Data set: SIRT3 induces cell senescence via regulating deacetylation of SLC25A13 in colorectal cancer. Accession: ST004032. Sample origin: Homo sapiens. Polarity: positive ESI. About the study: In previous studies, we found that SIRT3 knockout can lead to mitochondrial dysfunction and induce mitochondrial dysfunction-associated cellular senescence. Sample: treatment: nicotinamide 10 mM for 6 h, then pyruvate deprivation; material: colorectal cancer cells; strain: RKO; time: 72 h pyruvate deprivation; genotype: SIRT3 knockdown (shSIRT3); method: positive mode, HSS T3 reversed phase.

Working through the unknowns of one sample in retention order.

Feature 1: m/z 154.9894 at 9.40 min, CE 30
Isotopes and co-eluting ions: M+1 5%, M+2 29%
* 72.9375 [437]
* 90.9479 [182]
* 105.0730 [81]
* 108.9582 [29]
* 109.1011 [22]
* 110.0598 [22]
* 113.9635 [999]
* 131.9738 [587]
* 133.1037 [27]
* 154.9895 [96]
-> Likely inorganic or metal-containing ion.

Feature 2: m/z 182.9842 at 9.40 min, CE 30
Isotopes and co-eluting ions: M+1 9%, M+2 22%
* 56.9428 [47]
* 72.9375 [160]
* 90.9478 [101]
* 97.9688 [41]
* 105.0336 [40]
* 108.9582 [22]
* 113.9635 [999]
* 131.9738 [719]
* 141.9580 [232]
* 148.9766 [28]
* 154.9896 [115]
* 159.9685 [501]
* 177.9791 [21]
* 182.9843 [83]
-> Likely inorganic or metal-containing ion.

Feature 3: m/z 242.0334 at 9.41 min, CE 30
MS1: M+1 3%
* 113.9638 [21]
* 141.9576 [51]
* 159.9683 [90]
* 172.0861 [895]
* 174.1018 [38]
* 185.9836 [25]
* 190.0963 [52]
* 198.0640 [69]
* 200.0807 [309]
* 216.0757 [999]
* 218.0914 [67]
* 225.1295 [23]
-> Likely inorganic or metal-containing ion. A better scan would help confirm this.

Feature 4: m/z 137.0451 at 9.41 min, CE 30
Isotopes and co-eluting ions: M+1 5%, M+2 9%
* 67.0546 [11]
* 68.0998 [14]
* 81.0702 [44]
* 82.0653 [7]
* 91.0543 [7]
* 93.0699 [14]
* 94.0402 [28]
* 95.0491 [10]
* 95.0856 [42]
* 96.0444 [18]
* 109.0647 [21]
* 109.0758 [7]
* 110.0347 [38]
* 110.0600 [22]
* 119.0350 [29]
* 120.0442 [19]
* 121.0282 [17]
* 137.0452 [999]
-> Ion formula C5H5N4O+; adduct and structure open.

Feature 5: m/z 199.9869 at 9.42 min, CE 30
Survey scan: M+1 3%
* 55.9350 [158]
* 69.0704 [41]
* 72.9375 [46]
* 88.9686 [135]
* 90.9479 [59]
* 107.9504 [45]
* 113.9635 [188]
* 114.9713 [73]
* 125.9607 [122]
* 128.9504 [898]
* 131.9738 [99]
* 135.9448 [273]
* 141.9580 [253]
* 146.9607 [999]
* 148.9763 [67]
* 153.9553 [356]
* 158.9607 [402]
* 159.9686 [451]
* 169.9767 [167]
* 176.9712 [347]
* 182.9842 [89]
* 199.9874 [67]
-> Likely inorganic or metal-containing ion.

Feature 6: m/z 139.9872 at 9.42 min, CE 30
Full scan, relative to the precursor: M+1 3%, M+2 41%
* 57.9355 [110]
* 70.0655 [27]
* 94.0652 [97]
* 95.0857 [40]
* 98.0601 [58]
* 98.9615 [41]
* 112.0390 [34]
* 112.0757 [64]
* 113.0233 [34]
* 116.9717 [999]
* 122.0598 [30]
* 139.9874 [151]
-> Likely inorganic or metal-containing ion. A better scan would help confirm this.

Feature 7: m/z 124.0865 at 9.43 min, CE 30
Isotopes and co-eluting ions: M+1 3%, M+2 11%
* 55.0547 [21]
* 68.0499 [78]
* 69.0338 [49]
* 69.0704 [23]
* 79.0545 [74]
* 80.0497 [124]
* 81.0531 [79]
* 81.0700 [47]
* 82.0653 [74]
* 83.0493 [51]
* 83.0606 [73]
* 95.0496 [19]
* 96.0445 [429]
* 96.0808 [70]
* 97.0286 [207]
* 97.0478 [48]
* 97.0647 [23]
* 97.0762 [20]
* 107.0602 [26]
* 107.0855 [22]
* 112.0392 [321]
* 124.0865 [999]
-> Best ion formula, uncertain: C6H10N3+.

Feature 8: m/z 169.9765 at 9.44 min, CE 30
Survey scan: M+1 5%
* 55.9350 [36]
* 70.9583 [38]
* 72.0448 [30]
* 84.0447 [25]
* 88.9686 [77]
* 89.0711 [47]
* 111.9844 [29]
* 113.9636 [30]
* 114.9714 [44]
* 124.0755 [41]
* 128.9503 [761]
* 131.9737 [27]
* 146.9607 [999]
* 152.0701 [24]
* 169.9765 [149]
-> Likely inorganic or metal-containing ion.

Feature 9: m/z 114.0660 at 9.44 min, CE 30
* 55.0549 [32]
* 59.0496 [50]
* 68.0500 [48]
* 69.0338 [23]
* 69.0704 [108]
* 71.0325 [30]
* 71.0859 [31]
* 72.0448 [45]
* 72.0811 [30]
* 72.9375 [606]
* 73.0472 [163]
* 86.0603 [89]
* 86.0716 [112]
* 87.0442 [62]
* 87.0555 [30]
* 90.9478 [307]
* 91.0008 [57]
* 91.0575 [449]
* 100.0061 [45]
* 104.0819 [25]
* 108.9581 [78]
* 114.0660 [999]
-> Best ion formula, uncertain: C4H8N3O+. This spectrum alone may not be enough to confirm it. Some main peaks are unassigned, so the spectrum may be mixed. The spectrum may be mixed.

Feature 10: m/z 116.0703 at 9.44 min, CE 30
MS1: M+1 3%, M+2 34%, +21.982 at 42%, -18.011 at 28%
* 60.0450 [34]
* 70.0656 [999] = C4H8N+
* 71.0690 [33]
* 72.0449 [37]
* 74.9380 [153]
* 88.0760 [26]
* 92.9483 [110]
* 99.0079 [21]
* 110.9583 [21]
* 116.0704 [273] = C5H10NO2+ (precursor)
-> [M+H]+ of C5H9NO2; best candidate, uncertain: Proline, O=C(O)C1CCCN1. Class: Carboxylic acids and derivatives.
Ranked candidates for C5H9NO2 [M+H]+: Proline, O=C(O)C1CCCN1 0.50; none of these 0.50

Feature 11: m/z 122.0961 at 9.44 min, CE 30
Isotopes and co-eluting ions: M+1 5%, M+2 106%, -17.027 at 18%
* 53.0392 [10]
* 67.0548 [17] = C5H7+
* 79.0545 [67] = C6H7+
* 80.0498 [266] = C5H6N+
* 81.0701 [33] = C6H9+
* 94.0651 [17] = C6H8N+
* 95.0493 [119]
* 95.0855 [13] = C7H11+
* 96.0445 [92]
* 105.0335 [58]
* 105.0448 [9]
* 105.0697 [6]
* 106.0287 [21]
* 107.0727 [12]
* 112.0391 [5]
* 122.0961 [999] = C8H12N+ (precursor)
-> C8H12N+; most likely C8H11N as [M+H]+. No structure assigned.

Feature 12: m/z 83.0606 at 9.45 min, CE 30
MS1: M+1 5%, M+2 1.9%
* 53.0028 [163]
* 55.0547 [198]
* 56.0501 [999] = C3H6N+
* 64.9713 [32]
* 65.0440 [28]
* 83.0606 [184] = C4H7N2+ (precursor)
-> C4H7N2+; most likely C4H6N2 as [M+H]+. No structure assigned.
Ranked candidates for C4H6N2 [M+H]+: Fomepizole, Cc1cn[nH]c1 0.23; 4-methylimidazole, Cc1cnc[nH]1 0.06; 1-Methylimidazole, Cn1ccnc1 0.05; 2-Methylimidazole, Cc1ncc[nH]1 0.04; none of these 0.62

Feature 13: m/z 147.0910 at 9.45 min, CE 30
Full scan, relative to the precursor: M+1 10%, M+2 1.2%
* 79.0545 [9] = C6H7+
* 84.0447 [9]
* 106.0649 [6] = C7H8N+
* 123.9643 [8]
* 132.0677 [8] = C8H8N2+•
* 147.0910 [999] = C9H11N2+ (precursor)
-> Ion formula C9H11N2+; adduct and structure open.

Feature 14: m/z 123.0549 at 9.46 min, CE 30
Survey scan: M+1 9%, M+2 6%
* 67.0548 [10] = C5H7+
* 68.0498 [6] = C4H6N+
* 79.0545 [5]
* 80.0498 [136] = C5H6N+
* 81.0531 [6]
* 81.0703 [16]
* 95.0493 [53]
* 95.0857 [6]
* 96.0445 [71] = C5H6NO+
* 96.0808 [5]
* 106.0287 [12] = C6H4NO+
* 112.0393 [16]
* 123.0550 [999] = C6H7N2O+ (precursor)
-> [M+H]+ of C6H6N2O; best candidate, uncertain: Nicotinamide, NC(=O)c1cccnc1. Class: Pyridines and derivatives.
Ranked candidates for C6H6N2O [M+H]+: Nicotinamide, NC(=O)c1cccnc1 0.57; none of these 0.43

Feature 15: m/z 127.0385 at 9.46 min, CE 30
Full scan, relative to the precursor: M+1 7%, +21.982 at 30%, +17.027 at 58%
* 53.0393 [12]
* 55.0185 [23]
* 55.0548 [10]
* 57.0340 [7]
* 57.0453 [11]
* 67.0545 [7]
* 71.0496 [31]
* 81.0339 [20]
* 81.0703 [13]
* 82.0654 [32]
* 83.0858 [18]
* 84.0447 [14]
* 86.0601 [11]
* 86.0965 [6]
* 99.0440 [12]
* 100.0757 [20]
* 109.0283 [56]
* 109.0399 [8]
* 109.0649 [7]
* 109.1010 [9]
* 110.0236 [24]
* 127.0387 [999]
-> Mass differences fit H2O to 109.0283, CO to 99.0440, CH2O2 to 81.0339, C2H2O3 to 53.0393. Small ions: 109.0283 C6H5O2+, 99.0440 C5H7O2+, 81.0339 C5H5O+, 71.0496 C4H7O+, 67.0545 C5H7+, 57.0340 C3H5O+.

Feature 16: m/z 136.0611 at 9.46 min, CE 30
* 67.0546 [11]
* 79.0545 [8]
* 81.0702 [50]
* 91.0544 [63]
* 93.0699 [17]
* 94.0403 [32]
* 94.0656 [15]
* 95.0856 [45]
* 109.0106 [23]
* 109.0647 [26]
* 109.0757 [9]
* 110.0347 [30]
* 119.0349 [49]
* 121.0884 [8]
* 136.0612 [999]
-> Ion formula C5H6N5+; adduct and structure open. The spectrum may be mixed.

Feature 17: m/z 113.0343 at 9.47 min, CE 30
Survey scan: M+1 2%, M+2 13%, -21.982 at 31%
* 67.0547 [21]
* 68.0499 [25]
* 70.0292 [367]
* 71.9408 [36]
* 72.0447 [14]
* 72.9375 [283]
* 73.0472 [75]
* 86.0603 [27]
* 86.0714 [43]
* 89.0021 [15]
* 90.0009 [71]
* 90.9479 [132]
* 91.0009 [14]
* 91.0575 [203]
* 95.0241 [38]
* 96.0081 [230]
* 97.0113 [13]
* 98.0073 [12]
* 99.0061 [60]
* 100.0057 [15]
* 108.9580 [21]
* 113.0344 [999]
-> [M+H]+ of C4H4N2O2; best candidate, uncertain: Uracil, O=c1cc[nH]c(=O)[nH]1.

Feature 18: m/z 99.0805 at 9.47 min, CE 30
* 53.0392 [28]
* 55.0185 [74] = C3H3O+
* 55.0548 [140] = C4H7+
* 56.0501 [23]
* 57.0341 [52] = C3H5O+
* 58.0657 [47]
* 71.0496 [40] = C4H7O+
* 72.0448 [59]
* 72.0813 [27]
* 79.0546 [215]
* 81.0702 [999] = C6H9+
* 82.0289 [38]
* 82.0735 [55]
* 83.0130 [120]
* 87.0043 [28]
* 88.0044 [37]
* 97.0097 [38]
* 99.0805 [231] = C6H11O+ (precursor)
-> C6H11O+; most likely C6H10O as [M+H]+. No structure assigned. The spectrum may be mixed.
Ranked candidates for C6H10O [M+H]+: Cyclohexanone, O=C1CCCCC1 0.25; 3-methylcyclopentanone, CC1CCC(=O)C1 0.08; 4-hexen-3-one, CC=CC(=O)CC 0.07; none of these 0.60

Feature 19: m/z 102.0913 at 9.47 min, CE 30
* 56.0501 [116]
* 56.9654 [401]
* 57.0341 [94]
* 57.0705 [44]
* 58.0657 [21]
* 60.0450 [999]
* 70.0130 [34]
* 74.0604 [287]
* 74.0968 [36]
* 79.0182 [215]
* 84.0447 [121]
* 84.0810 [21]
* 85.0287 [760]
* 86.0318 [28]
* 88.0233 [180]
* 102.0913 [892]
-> Ion formula C5H12NO+; adduct and structure open. The spectrum may be mixed.

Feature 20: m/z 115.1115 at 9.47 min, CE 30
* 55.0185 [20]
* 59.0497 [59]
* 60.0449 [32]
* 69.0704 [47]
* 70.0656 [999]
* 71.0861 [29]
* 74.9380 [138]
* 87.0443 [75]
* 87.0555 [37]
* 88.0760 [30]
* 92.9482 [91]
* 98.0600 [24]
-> Small ions: 70.0656 C4H8N+. The spectrum may be mixed.

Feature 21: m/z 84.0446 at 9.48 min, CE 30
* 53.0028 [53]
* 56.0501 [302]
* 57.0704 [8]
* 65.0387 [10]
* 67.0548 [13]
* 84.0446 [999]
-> Mass differences fit CO to 56.0501. The spectrum may be mixed.

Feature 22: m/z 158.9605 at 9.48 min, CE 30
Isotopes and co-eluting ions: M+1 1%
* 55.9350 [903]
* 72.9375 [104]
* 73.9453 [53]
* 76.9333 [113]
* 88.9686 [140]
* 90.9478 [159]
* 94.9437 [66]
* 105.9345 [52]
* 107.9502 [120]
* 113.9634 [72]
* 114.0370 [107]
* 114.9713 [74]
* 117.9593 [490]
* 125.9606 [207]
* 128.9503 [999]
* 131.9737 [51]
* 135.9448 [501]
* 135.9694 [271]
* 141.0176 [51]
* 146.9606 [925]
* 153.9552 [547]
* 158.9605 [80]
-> Likely inorganic or metal-containing ion.
